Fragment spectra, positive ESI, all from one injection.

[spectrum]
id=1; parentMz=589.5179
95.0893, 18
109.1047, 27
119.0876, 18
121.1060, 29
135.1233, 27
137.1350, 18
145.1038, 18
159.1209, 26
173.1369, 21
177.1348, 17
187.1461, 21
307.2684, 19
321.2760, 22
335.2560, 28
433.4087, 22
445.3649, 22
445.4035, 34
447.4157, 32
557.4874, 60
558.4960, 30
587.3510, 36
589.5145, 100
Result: Tentative composition C38H69O4+. RT 424 s.

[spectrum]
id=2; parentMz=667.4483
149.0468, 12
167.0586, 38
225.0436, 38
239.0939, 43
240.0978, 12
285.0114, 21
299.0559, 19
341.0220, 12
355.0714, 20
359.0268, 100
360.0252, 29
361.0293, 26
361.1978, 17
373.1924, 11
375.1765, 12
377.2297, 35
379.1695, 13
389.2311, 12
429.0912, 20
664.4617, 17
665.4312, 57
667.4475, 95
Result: Tentative composition C39H64NaO7+. Another ion of the same compound would help confirm this. Much of the strong signal is not assigned to this ion. RT 511 s.

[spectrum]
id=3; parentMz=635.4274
107.0878, 2
179.1432, 2 C12H19O+
198.1248, 4
277.2151, 3 C18H29O2+
293.2072, 2
323.2205, 2 C19H31O4+
341.1819, 2
343.1864, 18
344.1898, 4
345.2028, 43 C21H29O4+
346.2054, 9
347.2194, 3 C21H31O4+
632.4174, 3
633.4142, 15
635.4271, 100 C40H59O6+ (precursor)
Result: Ion C40H59O6+, likely [M+H]+ of C40H58O6; structure open. This scan alone may not settle the call. Estimated probability 0.75. RT 502 s.

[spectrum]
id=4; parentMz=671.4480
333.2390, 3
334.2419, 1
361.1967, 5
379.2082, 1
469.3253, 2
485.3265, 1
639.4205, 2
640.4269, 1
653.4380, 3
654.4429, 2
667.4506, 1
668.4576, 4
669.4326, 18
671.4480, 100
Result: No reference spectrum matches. Ranked ion formulas (unconfirmed): C38H64NaO8+ (86% of fragment height); C35H63N2O10+ (89% of fragment height); C32H69N2O8P2+ (89% of fragment height). Neutral losses: H2O to 653.4380. RT 504 s.

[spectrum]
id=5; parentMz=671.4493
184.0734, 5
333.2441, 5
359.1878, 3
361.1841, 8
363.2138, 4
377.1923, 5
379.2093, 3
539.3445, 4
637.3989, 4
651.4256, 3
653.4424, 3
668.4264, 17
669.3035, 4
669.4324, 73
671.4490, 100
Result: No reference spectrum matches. Ranked ion formulas (unconfirmed): C40H63O8+ (78% of fragment height); C32H69N2O8P2+ (86% of fragment height); C38H64NaO8+ (82% of fragment height). Top candidate: [M+H]+ of C40H62O8. Assuming C40H63O8+: assigned ions: 653.4424 C40H61O7+, 379.2093 C21H31O6+, 377.1923 C21H29O6+, 363.2138 C21H31O5+, 361.1841 C17H29O8+, 359.1878 C21H27O5+, 333.2441 C21H33O3+. RT 486 s.

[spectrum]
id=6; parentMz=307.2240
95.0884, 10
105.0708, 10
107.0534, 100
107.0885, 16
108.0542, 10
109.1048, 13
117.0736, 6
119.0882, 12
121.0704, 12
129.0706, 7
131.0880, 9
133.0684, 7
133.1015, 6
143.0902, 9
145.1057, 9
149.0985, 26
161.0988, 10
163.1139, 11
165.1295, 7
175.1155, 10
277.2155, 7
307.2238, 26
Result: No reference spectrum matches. No formula scored well. RT 414 s.

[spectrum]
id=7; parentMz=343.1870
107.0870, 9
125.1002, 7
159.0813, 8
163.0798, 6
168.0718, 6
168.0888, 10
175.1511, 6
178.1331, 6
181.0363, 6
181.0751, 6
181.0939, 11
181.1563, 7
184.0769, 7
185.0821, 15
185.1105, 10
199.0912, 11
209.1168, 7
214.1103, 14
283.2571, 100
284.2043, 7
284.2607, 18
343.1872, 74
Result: Tentative composition C19H28NaO4+. Another ion of the same compound would help confirm this. Much of the strong signal is not assigned to this ion. RT 396 s.

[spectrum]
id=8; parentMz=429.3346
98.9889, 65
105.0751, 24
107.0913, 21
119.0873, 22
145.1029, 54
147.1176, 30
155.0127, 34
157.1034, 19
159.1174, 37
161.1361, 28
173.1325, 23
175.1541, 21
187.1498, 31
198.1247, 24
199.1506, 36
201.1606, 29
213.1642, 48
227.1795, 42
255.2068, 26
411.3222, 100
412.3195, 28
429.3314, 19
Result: The ion is C28H45O3+. Much of the strong signal is not assigned to this ion. RT 391 s.

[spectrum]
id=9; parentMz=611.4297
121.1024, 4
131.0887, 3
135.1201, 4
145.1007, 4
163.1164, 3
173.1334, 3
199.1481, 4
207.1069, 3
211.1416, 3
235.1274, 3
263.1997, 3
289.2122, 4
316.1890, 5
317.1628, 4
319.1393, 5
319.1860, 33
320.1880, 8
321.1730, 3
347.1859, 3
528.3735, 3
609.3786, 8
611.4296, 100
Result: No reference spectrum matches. No formula scored well. Fragments with one fitting formula: 121.1024 C9H13+. RT 511 s.

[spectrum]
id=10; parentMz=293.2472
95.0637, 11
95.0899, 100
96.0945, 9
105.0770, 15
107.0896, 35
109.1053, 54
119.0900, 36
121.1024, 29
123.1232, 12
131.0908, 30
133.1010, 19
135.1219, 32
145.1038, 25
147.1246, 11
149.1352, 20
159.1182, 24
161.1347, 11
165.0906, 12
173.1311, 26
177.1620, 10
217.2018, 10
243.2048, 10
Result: The ion is C19H33O2+. Much of the strong signal is not assigned to this ion. RT 407 s.

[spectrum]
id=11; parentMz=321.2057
107.0510, 18
131.0876, 12
145.1061, 10
149.0632, 13
149.0991, 9
151.1149, 9
163.0769, 89
164.0831, 12
164.1092, 10
177.0924, 59 C11H13O2+ loss of C8H16O2
178.0969, 11
187.1156, 9
191.1078, 98 C12H15O2+ loss of C7H14O2
192.1124, 14
192.1384, 19
201.1256, 12 C14H17O+ loss of C5H12O3
205.1225, 32 C13H17O2+ loss of C6H12O2
219.1397, 100 C14H19O2+ loss of C5H10O2
220.1413, 20
233.1540, 50 C15H21O2+ loss of C4H8O2
261.1856, 14 C17H25O2+ loss of C2H4O2
289.1758, 14
Result: Ion C19H29O4+, likely [M+H]+ of C19H28O4; structure open. Estimated probability 0.83. RT 393 s.

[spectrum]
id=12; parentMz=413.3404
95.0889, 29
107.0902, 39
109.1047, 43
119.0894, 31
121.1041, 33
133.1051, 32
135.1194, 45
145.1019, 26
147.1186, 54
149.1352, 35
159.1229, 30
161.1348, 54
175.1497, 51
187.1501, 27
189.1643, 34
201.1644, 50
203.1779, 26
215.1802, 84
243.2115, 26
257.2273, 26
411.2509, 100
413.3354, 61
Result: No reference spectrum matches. No formula scored well. Fragments with one fitting formula: 145.1019 C11H13+. RT 435 s.

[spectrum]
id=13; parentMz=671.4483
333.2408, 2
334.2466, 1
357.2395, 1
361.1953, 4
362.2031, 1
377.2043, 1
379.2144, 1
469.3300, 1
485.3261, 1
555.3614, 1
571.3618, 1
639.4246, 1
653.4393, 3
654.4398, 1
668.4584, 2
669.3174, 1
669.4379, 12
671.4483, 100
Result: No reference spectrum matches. Ranked ion formulas (unconfirmed): C38H64NaO8+ (85% of fragment height). Neutral losses: H2O to 653.4393. RT 506 s.

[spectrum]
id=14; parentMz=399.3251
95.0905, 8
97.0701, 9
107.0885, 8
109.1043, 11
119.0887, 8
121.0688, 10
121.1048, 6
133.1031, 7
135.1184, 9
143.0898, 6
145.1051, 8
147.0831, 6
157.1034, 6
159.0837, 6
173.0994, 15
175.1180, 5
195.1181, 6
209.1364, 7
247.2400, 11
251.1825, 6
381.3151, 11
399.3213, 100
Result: The ion is C27H43O2+. RT 465 s.

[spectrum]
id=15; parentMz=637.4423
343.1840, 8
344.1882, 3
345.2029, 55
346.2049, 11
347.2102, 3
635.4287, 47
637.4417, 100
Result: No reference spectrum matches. Ranked ion formulas (unconfirmed): C33H66O9P+ (93% of fragment height). RT 504 s.

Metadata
Source given for the study: animalia
MS platform: maXis
Preparation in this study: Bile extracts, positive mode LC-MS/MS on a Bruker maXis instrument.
Method: positive mode LC-MS/MS, maXis
Material: bile
Data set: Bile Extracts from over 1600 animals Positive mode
